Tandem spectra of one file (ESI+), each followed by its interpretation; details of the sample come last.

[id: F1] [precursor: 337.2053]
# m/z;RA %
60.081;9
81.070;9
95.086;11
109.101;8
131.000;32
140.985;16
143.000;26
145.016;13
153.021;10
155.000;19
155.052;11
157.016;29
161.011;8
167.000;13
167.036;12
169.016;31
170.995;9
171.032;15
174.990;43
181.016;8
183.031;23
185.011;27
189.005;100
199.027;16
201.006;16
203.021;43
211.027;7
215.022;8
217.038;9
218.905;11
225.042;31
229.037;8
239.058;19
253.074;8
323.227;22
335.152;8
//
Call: Probably not a sample metabolite as such: calcium adduct ion, CaC15H36NO2Cl+. Confidence 0.57. The spectrum may be mixed. Elutes at 11.2 min. CE 35.

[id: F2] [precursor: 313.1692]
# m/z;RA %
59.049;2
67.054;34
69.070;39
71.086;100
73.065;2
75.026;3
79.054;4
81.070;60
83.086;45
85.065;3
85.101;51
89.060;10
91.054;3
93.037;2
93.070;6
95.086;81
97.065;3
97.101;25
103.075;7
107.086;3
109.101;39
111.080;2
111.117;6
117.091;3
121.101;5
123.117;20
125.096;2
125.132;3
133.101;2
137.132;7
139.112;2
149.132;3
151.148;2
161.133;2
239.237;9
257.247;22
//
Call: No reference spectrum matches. Tentative formulas, best first: C14H25N4O2S+ 0.33. Fragments with one fitting formula: 137.132 C10H17+, 123.117 C9H15+, 111.117 C8H15+, 109.101 C8H13+, 103.075 C5H11O2+, 97.101 C7H13+, 95.086 C7H11+, 93.070 C7H9+, 89.060 C4H9O2+, 85.101 C6H13+, 83.086 C6H11+, 81.070 C6H9+, 71.086 C5H11+, 69.070 C5H9+, 67.054 C5H7+. Elutes at 11.1 min. CE 35.

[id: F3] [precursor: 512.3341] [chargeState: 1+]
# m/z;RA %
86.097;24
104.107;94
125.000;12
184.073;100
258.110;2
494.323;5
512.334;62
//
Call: Tentatively the lipid LPC 16:0;O (C24H50NO8P, [M+H]+). Confidence 0.99. Elutes at 11.2 min. CE 35.
Annotated peaks: 512.334 C24H51NO8P+ precursor | 494.323 C24H49NO7P+ | 184.073 C5H15NO4P+ | 125.000 C2H6O4P+ | 104.107 C5H14NO+ | 86.097 C5H12N+

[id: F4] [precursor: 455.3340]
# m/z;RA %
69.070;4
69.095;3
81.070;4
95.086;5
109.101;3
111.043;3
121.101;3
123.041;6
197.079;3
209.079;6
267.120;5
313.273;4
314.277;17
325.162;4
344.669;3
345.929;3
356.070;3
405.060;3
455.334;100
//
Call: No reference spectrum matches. No confident formula. Fragments with one fitting formula: 121.101 C9H13+, 109.101 C8H13+, 95.086 C7H11+, 81.070 C6H9+, 69.070 C5H9+. Elutes at 11.2 min. CE 35.

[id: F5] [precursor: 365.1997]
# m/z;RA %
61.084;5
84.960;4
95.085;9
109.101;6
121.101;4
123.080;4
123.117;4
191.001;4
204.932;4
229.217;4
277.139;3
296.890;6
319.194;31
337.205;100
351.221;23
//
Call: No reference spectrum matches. Tentative formulas, best first: C20H30ClN2O2+ 0.15. Losses from the precursor: CO to 337.205, CH2O2 to 319.194. Fragments with one fitting formula: 109.101 C8H13+, 95.085 C7H11+. The spectrum may be mixed. Elutes at 11.2 min. CE 35.

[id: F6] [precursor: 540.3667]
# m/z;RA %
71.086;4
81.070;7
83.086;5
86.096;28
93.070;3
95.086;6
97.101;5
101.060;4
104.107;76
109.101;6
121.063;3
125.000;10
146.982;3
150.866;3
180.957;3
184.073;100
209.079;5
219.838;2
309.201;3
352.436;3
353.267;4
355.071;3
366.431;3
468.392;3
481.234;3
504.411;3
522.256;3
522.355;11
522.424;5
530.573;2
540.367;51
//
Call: Tentatively CCCCCCCCCCCCCCCCCC(=O)OCC(COP(=O)([O-])OCC[N+](C)(C)C)OO or a related isomer (C26H54NO8P, [M+H]+). This scan alone may not settle the call. Confidence 0.52. Elutes at 11.0 min. CE 35.
Annotated peaks: 540.367 C26H55NO8P+ precursor | 522.355 C26H53NO7P+ | 184.073 C5H15NO4P+ | 125.000 C2H6O4P+ | 109.101 C8H13+ | 104.107 C5H14NO+ | 97.101 C7H13+ | 95.086 C7H11+ | 86.096 C5H12N+ | 83.086 C6H11+ | 81.070 C6H9+

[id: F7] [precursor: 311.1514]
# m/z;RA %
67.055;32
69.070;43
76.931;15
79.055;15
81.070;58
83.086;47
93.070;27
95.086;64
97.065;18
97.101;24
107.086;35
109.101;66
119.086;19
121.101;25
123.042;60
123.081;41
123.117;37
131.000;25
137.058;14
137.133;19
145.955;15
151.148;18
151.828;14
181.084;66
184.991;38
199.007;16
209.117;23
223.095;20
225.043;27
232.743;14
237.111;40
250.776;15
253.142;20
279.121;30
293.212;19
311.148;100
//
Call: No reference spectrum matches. No confident formula. Fragments with one fitting formula: 151.148 C11H19+, 137.133 C10H17+, 123.117 C9H15+, 123.081 C8H11O+, 121.101 C9H13+, 119.086 C9H11+, 109.101 C8H13+, 107.086 C8H11+, 97.101 C7H13+, 97.065 C6H9O+, 95.086 C7H11+, 93.070 C7H9+, 83.086 C6H11+, 81.070 C6H9+, 79.055 C6H7+, 69.070 C5H9+, 67.055 C5H7+. The spectrum may be mixed. Elutes at 11.1 min. CE 35.

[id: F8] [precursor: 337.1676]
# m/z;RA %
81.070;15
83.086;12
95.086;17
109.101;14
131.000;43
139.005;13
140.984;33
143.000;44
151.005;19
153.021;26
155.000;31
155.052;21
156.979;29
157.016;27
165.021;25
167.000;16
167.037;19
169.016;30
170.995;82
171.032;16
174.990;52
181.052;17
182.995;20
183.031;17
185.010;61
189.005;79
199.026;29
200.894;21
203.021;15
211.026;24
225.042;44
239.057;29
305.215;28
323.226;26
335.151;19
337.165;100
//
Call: Likely metal adduct ion. Confidence 0.88. The spectrum may be mixed. Elutes at 11.1 min. CE 35.

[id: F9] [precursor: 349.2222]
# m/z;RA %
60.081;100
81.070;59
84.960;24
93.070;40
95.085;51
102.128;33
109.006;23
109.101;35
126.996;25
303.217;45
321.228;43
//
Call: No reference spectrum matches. No confident formula. Losses from the precursor: CO to 321.228, CH2O2 to 303.217. Fragments with one fitting formula: 109.101 C8H13+, 102.128 C6H16N+, 95.085 C7H11+, 93.070 C7H9+, 81.070 C6H9+, 60.081 C3H10N+. Elutes at 11.2 min. CE 35.

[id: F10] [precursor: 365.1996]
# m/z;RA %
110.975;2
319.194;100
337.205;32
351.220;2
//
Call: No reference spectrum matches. Tentative formulas, best first: C17H33O6S+ 0.19. Losses from the precursor: CO to 337.205, CH2O2 to 319.194. The spectrum may be mixed. Elutes at 11.1 min. CE 35.

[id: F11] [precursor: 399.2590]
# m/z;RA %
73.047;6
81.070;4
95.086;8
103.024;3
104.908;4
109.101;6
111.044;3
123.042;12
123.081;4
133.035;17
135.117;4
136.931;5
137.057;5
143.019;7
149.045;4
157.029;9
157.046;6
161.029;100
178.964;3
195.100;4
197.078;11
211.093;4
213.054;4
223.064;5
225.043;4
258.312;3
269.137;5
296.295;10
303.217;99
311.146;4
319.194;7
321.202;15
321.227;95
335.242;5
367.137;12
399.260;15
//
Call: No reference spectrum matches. No confident formula. Fragments with one fitting formula: 109.101 C8H13+, 95.086 C7H11+. Elutes at 11.1 min. CE 35.

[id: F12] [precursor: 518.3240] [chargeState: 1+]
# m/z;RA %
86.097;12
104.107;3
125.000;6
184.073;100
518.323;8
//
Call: Ion C26H49NO7P+, likely [M+H]+ of C26H48NO7P; structure open. Likely class: Glycerophospholipids. Confidence 0.77. Elutes at 11.1 min. CE 35.
Annotated peaks: 518.323 C26H49NO7P+ precursor | 184.073 C5H15NO4P+ | 125.000 C2H6O4P+ | 86.097 C5H12N+

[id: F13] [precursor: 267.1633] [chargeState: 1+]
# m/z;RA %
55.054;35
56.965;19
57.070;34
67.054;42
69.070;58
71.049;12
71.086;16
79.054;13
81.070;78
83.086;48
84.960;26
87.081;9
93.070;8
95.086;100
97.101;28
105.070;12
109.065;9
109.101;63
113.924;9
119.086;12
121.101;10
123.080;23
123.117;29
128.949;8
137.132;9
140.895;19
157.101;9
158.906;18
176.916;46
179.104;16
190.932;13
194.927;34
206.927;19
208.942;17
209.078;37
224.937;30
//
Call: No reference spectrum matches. No confident formula. Fragments with one fitting formula: 137.132 C10H17+, 123.117 C9H15+, 121.101 C9H13+, 119.086 C9H11+, 109.101 C8H13+, 105.070 C8H9+, 97.101 C7H13+, 95.086 C7H11+, 93.070 C7H9+, 87.081 C5H11O+, 83.086 C6H11+, 81.070 C6H9+, 79.054 C6H7+, 71.086 C5H11+, 69.070 C5H9+, 67.054 C5H7+, 57.070 C4H9+, 55.054 C4H7+. The spectrum may be mixed. Elutes at 11.0 min. CE 35.

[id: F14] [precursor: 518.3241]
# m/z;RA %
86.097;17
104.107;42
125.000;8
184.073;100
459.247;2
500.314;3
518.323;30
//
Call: Ion C26H49NO7P+, likely [M+H]+ of C26H48NO7P; structure open. Confidence 0.90. Elutes at 11.2 min. CE 35.
Annotated peaks: 518.323 C26H49NO7P+ precursor | 184.073 C5H15NO4P+ | 125.000 C2H6O4P+ | 104.107 C5H14NO+ | 86.097 C5H12N+

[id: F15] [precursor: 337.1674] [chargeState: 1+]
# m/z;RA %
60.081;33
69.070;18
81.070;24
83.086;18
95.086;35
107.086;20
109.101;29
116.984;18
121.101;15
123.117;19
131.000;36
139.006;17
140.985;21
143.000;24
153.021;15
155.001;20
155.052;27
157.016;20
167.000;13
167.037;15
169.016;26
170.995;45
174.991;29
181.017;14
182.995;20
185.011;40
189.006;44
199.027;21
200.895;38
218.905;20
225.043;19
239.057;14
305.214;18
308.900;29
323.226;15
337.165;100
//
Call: Likely metal adduct ion. This scan alone may not settle the call. Confidence 0.86. The spectrum may be mixed. Elutes at 11.2 min. CE 35.

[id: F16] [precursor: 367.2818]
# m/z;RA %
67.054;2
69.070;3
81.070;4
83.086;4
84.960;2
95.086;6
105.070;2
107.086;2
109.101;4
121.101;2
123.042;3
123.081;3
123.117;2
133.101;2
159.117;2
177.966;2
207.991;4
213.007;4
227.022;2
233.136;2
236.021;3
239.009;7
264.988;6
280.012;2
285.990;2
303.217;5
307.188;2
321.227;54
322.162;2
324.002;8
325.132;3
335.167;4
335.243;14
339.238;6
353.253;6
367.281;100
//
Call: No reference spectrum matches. No confident formula. Fragments with one fitting formula: 123.081 C8H11O+, 109.101 C8H13+, 95.086 C7H11+, 83.086 C6H11+, 81.070 C6H9+, 69.070 C5H9+. Elutes at 11.2 min. CE 35.

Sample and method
Acquired on: Thermo Orbitrap ID-X tribrid
Run type: pooled QC
Run details: material: Blood (plasma); chromatography: Reversed phase; Thermo Accucore C18 (100 2.1mm, 2.6um)
Dataset: Metabolomics of COVID patients
Repository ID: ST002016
